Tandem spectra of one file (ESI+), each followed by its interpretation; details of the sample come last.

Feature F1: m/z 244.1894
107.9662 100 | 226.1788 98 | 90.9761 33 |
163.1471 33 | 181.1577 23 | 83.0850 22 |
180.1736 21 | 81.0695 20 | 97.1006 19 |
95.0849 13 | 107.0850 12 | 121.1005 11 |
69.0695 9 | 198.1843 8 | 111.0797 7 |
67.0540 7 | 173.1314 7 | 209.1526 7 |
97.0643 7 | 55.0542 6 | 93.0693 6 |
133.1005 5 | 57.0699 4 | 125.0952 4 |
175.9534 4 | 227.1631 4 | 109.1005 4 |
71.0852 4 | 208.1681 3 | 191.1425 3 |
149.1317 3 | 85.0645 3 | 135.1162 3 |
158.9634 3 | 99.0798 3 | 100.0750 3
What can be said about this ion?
Precursor loses H2O to 226.1788, CH2O2 + H2O to 180.1736. Fragments: 226.1788 C13H24NO2+, 163.1471 C12H19+. Ion C13H26NO3+, likely [M+H]+ of C13H25NO3; structure open. (p = 0.96). Retention 773 s.
Possible structures for C13H25NO3 [M+H]+ (probability): 13-amino-13-oxotridecanoic acid, NC(=O)CCCCCCCCCCCC(=O)O (in silico) (0.12); something else (0.88)

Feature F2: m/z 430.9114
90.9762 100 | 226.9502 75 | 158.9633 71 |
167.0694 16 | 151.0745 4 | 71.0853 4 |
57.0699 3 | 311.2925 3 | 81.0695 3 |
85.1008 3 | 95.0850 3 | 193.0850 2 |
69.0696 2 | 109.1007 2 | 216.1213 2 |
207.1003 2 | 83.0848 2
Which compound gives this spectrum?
Probably not a sample metabolite as such: salt cluster ion, C6H6O12Na7+. (p = 0.84). Retention 774 s.

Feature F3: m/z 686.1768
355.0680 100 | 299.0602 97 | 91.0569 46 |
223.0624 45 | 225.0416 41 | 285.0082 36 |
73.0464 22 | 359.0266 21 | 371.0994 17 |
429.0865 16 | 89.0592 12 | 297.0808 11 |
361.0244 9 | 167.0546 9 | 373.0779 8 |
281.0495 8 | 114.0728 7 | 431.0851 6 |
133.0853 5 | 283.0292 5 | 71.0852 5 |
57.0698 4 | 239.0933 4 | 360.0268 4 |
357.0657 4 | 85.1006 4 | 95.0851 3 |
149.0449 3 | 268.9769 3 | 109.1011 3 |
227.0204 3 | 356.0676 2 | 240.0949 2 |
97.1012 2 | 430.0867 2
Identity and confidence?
Reads as siloxane background ion. (p = 0.95). Retention 777 s.

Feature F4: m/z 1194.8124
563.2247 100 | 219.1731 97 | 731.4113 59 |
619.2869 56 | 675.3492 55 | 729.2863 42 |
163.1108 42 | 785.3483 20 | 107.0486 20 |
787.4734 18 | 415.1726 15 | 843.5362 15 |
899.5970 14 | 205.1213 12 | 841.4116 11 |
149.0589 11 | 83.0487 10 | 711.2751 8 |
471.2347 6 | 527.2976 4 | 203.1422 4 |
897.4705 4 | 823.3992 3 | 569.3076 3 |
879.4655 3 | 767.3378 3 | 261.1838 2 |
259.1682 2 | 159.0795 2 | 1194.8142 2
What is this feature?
Fragments: 731.4113 C44H59O9+, 729.2863 C41H45O12+, 675.3492 C40H51O9+, 219.1731 C15H23O+. Tentative composition C73H112NO12+. (p = 0.69). Retention 777 s.

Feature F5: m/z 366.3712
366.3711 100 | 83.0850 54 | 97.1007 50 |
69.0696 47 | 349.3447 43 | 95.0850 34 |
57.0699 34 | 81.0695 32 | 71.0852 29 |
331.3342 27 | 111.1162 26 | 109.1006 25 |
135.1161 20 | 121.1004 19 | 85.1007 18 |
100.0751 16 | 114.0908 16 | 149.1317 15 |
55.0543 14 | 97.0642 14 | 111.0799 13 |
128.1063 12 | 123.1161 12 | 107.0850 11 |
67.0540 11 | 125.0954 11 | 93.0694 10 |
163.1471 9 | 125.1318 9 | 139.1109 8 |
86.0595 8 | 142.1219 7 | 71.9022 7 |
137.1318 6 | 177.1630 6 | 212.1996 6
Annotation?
Precursor loses NH3 to 349.3447, H2O + NH3 to 331.3342. Ion C24H48NO+, likely [M+H]+ of C24H47NO; structure open. Class: Fatty Acyls. (p = 0.95). Retention 778 s.

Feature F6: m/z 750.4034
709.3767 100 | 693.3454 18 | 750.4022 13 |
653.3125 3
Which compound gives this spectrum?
Formula candidates: C39H60NO13+ 0.14. Retention 780 s.

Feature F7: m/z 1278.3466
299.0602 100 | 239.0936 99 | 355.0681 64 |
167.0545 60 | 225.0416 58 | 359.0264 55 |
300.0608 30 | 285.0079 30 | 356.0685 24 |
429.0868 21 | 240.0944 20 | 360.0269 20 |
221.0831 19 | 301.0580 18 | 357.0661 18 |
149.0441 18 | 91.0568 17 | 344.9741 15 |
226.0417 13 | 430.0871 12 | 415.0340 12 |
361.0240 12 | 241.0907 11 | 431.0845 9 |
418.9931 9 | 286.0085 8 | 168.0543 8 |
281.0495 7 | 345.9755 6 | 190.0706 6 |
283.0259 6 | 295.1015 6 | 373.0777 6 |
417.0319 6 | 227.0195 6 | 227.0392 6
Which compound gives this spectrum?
Reads as siloxane background ion. (p = 0.95). Retention 783 s.

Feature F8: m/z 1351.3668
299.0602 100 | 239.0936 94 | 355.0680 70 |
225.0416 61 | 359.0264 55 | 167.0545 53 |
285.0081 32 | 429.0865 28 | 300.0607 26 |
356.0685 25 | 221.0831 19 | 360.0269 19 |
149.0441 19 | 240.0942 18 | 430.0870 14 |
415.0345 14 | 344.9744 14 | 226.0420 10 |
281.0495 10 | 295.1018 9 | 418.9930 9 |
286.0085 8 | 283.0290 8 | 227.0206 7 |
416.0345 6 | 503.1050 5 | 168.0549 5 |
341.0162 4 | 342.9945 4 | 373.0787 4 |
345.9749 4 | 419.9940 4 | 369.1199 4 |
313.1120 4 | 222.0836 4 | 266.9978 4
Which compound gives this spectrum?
Reads as siloxane background ion. (p = 0.95). Retention 785 s.

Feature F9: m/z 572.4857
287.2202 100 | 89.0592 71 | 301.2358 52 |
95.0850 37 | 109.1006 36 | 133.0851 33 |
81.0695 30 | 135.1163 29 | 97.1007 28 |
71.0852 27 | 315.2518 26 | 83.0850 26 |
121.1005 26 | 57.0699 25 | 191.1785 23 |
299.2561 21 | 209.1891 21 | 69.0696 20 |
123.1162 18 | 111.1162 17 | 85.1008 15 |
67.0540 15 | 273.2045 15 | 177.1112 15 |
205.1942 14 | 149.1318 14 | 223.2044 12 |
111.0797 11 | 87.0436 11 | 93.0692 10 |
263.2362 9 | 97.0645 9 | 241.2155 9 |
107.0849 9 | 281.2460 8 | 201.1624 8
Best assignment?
Tentative composition C33H66NO6+. (p = 0.80). Retention 786 s.

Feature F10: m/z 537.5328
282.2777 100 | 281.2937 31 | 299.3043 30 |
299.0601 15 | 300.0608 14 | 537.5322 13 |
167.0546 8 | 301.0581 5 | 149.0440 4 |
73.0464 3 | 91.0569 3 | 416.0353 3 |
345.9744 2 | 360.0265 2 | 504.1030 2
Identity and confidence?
Ion C34H69N2O2+, likely [M+H]+ of C34H68N2O2; structure open. A better scan would help confirm this. (p = 0.77). Retention 787 s.
Possible structures for C34H68N2O2 [M+H]+ (probability): N-[2-(hexadecanoylamino)ethyl]hexadecanamide, CCCCCCCCCCCCCCCC(=O)NCCNC(=O)CCCCCCCCCCCCCCC (0.34); something else (0.66)

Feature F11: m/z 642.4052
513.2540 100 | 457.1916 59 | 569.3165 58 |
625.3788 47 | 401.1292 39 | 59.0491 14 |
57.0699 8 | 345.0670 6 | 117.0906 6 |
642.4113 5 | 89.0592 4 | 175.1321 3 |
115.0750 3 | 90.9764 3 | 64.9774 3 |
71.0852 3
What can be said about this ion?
Precursor loses NH3 to 625.3788. Small ions: 117.0906 C6H13O2+, 59.0491 C3H7O+, 57.0699 C4H9+. Formula candidates: C34H57N3NaO7+ 0.33. Retention 787 s.

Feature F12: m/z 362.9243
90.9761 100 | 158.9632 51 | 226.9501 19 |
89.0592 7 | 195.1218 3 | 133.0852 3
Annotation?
Probably not a sample metabolite as such: salt cluster ion, C5H5O10Na6+. (p = 0.94). Retention 788 s.

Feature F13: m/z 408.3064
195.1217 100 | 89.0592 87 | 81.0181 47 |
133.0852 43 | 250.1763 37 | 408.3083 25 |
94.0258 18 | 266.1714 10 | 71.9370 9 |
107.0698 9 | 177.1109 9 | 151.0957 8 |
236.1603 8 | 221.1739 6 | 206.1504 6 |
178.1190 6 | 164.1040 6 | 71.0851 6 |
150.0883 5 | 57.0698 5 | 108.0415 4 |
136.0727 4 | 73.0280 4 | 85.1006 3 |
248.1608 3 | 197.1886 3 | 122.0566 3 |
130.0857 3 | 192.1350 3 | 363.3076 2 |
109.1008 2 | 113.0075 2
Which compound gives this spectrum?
Assigned ions: 250.1763 C13H25NNaO2+, 81.0181 CH5O4+. Tentative composition C22H43NNaO4+. (p = 0.67). Retention 789 s.

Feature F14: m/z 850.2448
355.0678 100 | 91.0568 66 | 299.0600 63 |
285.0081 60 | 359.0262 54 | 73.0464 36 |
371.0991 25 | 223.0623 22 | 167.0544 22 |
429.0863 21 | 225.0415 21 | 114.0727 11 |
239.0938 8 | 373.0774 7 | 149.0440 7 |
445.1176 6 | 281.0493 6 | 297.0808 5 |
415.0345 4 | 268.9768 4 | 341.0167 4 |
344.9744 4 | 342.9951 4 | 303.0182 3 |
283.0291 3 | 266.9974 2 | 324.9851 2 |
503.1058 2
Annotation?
Reads as siloxane background ion. (p = 0.95). Retention 790 s.

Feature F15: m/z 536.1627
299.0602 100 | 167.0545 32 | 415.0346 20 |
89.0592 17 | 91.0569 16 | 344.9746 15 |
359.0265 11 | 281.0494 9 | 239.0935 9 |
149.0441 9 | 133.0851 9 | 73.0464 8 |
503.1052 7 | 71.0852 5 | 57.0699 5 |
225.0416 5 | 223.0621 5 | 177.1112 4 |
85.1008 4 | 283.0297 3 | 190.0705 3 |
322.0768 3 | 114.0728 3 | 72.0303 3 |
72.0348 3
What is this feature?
Reads as siloxane background ion. (p = 0.95). Retention 793 s.

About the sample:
Source given for the study: environmental samples
Material: algae extract 5% in marine DOM
Method: laboratory 30
Extract: PPL solid-phase extraction
Data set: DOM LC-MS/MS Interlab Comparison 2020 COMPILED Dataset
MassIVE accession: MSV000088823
